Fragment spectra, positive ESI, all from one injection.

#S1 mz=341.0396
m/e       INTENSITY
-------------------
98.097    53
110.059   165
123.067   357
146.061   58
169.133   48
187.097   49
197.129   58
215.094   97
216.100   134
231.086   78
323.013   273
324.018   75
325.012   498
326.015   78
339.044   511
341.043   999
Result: Low-mass fragments fit 123.067 C5H7N4+, 110.059 C6H8NO+, 98.097 C6H12N+. No formula scored well. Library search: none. It comes off at 5.2 min.

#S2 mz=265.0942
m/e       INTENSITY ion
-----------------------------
167.060   68        C11H7N2+ (*c1nccc2c1[nH]c1ccccc12)
172.040   23
185.071   29        C11H9N2O+
200.034   24
205.075   20        C14H9N2+
206.083   448       C14H10N2+•
207.089   160
208.094   20
219.091   129       C15H11N2+
220.094   21
235.086   43        C15H11N2O+
246.095   28
247.087   180       C16H11N2O+
248.091   50
265.097   999       C16H13N2O2+ precursor
Result: [M+H]+ of C16H12N2O2, probably Perlolyrine, OCc1ccc(-c2nccc3c2[nH]c2ccccc23)o1. It comes off at 5.3 min.
Candidates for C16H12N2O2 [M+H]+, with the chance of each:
Perlolyrine, OCc1ccc(-c2nccc3c2[nH]c2ccccc23)o1, p=0.74
not listed, p=0.26

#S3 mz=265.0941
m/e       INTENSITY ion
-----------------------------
167.060   86        C11H7N2+ (*c1nccc2c1[nH]c1ccccc12)
185.071   33        C11H9N2O+
205.078   18
206.084   455       C14H10N2+•
207.089   149
208.096   26
219.091   129       C15H11N2+
220.095   36
235.087   36        C15H11N2O+
246.093   29
247.086   158       C16H11N2O+
248.090   58
265.097   999       C16H13N2O2+ precursor
Result: [M+H]+ of C16H12N2O2, probably Perlolyrine, OCc1ccc(-c2nccc3c2[nH]c2ccccc23)o1. It comes off at 5.3 min.
Candidates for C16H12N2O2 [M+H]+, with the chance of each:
Perlolyrine, OCc1ccc(-c2nccc3c2[nH]c2ccccc23)o1, p=0.74
not listed, p=0.26

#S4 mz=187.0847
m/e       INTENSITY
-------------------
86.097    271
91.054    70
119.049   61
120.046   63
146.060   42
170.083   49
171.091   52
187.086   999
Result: The ion is C11H11N2O+. This scan alone may not settle the call. It comes off at 5.3 min.

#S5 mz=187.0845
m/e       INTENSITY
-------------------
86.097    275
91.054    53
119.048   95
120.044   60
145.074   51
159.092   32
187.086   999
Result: The ion is C11H11N2O+. This scan alone may not settle the call. It comes off at 5.3 min.

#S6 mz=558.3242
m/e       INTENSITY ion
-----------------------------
70.065    264       C4H8N+
72.081    54        C4H10N+
171.149   67        C9H19N2O+
263.139   602       C14H19N2O3+
264.142   89
360.191   999       C19H26N3O4+
361.196   160
558.325   114       C29H44N5O6+ precursor
Result: Likely CC(C)C(N)C(=O)NC(C(=O)N1CCCC1C(=O)N1CCCC1C(=O)NC(Cc1ccccc1)C(=O)O)C(C)C or a close isomer (C29H43N5O6, [M+H]+). It comes off at 5.4 min.
Candidates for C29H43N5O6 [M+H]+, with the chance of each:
CC(C)C(N)C(=O)NC(C(=O)N1CCCC1C(=O)N1CCCC1C(=O)NC(Cc1ccccc1)C(=O)O)C(C)C, p=0.79
not listed, p=0.21

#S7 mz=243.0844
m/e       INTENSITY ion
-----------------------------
70.066    99
98.060    64
103.054   62        C8H7+
120.080   297
130.065   49        C9H8N+
145.076   69        C9H9N2+
154.074   133
170.072   153       C10H8N3+
172.087   409       C10H10N3+
195.091   46
198.066   414       C11H8N3O+
199.070   59
215.082   58
216.076   103       C11H10N3O2+
225.065   57
243.088   999       C12H11N4O2+ precursor
Result: [M+H]+ of C12H10N4O2, probably lumichrome, Cc1cc2nc3[nH]c(=O)[nH]c(=O)c3nc2cc1C. It comes off at 5.4 min.
Candidates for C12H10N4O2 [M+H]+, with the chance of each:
lumichrome, Cc1cc2nc3[nH]c(=O)[nH]c(=O)c3nc2cc1C, p=0.86
not listed, p=0.14

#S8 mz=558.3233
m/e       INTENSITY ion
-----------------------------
70.066    239       C4H8N+
98.060    52        C5H8NO+
126.054   65        C6H8NO2+
171.149   49        C9H19N2O+
263.138   630       C14H19N2O3+
264.143   105
360.191   999       C19H26N3O4+
361.194   199
558.327   102       C29H44N5O6+ precursor
Result: Likely CC(C)C(N)C(=O)NC(C(=O)N1CCCC1C(=O)N1CCCC1C(=O)NC(Cc1ccccc1)C(=O)O)C(C)C or a close isomer (C29H43N5O6, [M+H]+). It comes off at 5.4 min.
Candidates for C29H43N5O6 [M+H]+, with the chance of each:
CC(C)C(N)C(=O)NC(C(=O)N1CCCC1C(=O)N1CCCC1C(=O)NC(Cc1ccccc1)C(=O)O)C(C)C, p=0.79
not listed, p=0.21

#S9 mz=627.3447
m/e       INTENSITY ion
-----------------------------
70.065    299       C4H8N+
120.081   81        C8H10N+
127.086   158       C6H11N2O+
155.081   424       C7H11N2O2+
217.132   311
218.138   71
229.154   999       C11H21N2O3+
230.156   122
240.169   42
245.126   97
270.145   55        C12H20N3O4+
286.175   431       C13H24N3O4+
287.177   51
383.228   332       C18H31N4O5+
627.348   949       C32H47N6O7+ precursor
Result: Likely Isoleucine, L-prolyl-phenylalanyl-prolylglycyl-prolyl-, CCC(C)C(NC(=O)C1CCCN1C(=O)CNC(=O)C1CCCN1C(=O)C(Cc1ccccc1)NC(=O)C1CCCN1)C(=O)O or a close isomer (C32H46N6O7, [M+H]+). It comes off at 5.6 min.
Candidates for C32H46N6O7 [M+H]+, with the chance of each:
Isoleucine, L-prolyl-phenylalanyl-prolylglycyl-prolyl-, CCC(C)C(NC(=O)C1CCCN1C(=O)CNC(=O)C1CCCN1C(=O)C(Cc1ccccc1)NC(=O)C1CCCN1)C(=O)O, p=0.70
CC(C)CC(NC(=O)C1CCCN1C(=O)CNC(=O)C1CCCN1C(=O)C(Cc1ccccc1)NC(=O)C1CCCN1)C(=O)O (in silico), p=0.03
not listed, p=0.27

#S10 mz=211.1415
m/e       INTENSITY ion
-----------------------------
70.065    293       C4H8N+
86.097    233       C5H12N+
98.060    198       C5H8NO+
114.092   54        C6H12NO+
117.057   120       C8H7N+•
128.049   123
129.057   85        C9H7N+•
138.128   81        C9H16N+
152.027   92
153.066   30        C7H9N2O2+
154.022   40
154.074   213       C7H10N2O2+•
157.052   61
164.026   577
165.030   74
166.022   245
183.149   111       C10H19N2O+
192.020   135
194.018   49
211.143   999       C11H19N2O2+ precursor
Result: The ion is C11H19N2O2+. It comes off at 5.7 min.

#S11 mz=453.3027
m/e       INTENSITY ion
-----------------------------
86.097    141       C5H12N+
154.159   182       C10H20N+
195.149   59        C11H19N2O+
199.180   103       C11H23N2O+
211.179   80        C12H23N2O+
215.138   103       C10H19N2O3+
227.175   999       C12H23N2O2+
228.178   104
453.305   129       C23H41N4O5+ precursor
Result: Ion formula probably C23H41N4O5+. It comes off at 5.7 min.

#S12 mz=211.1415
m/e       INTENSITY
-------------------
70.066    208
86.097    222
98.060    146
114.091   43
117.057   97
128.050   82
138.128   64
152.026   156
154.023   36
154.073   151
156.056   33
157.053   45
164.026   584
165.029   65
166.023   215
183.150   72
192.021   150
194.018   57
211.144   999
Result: The ion is C11H19N2O2+. It comes off at 5.7 min.

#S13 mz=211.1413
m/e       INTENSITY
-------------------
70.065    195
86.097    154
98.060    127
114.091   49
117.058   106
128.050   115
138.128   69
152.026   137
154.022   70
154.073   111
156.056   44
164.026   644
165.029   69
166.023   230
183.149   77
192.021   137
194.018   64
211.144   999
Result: The ion is C11H19N2O2+. It comes off at 5.7 min.

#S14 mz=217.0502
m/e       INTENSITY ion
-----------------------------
107.050   29
130.066   28
131.060   22        C8H7N2+
140.050   26        C10H6N+
144.045   50
154.065   37        C11H8N+
159.055   48
174.079   50
181.075   81        C12H9N2+
182.084   370       C12H10N2+•
183.087   46
200.106   34
202.073   47
215.118   61
217.052   999       C12H10ClN2+ precursor
Result: Ion formula probably C12H10ClN2+. The call may need more than this one scan. It comes off at 5.7 min.
Candidates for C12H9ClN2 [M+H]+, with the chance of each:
6-chloro-1-methyl-9H-pyrido[3,4-b]indole, Cc1nccc2c1[nH]c1ccc(Cl)cc12, p=0.11
ClCc1nccc2c1[nH]c1ccccc12 (in silico), p=0.08
7-chloro-1-methyl-9H-pyrido[3,4-b]indole, Cc1nccc2c1[nH]c1cc(Cl)ccc12, p=0.06
not listed, p=0.75

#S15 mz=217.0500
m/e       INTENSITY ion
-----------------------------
103.054   32        C8H7+
130.065   31        C9H8N+
144.045   56
154.064   35
159.055   100
176.071   34
181.077   59        C12H9N2+
182.084   433       C12H10N2+•
183.086   54
215.119   67
217.052   999       C12H10ClN2+ precursor
Result: Ion C12H10ClN2+, likely [M+H]+ of C12H9ClN2; structure open. It comes off at 5.7 min.
Candidates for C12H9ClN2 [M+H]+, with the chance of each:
6-chloro-1-methyl-9H-pyrido[3,4-b]indole, Cc1nccc2c1[nH]c1ccc(Cl)cc12, p=0.16
ClCc1nccc2c1[nH]c1ccccc12 (in silico), p=0.11
7-chloro-1-methyl-9H-pyrido[3,4-b]indole, Cc1nccc2c1[nH]c1cc(Cl)ccc12, p=0.08
3-chloro-1-methyl-9H-pyrido[3,4-b]indole, Cc1nc(Cl)cc2c1[nH]c1ccccc12, p=0.03
not listed, p=0.62

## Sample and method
Sample origin: Burkholderia
Mass spectrometer: impact
Time: 48 h
Medium: LB
Extract: ethyl acetate
Dataset: Burkholderia trimethoprim LB
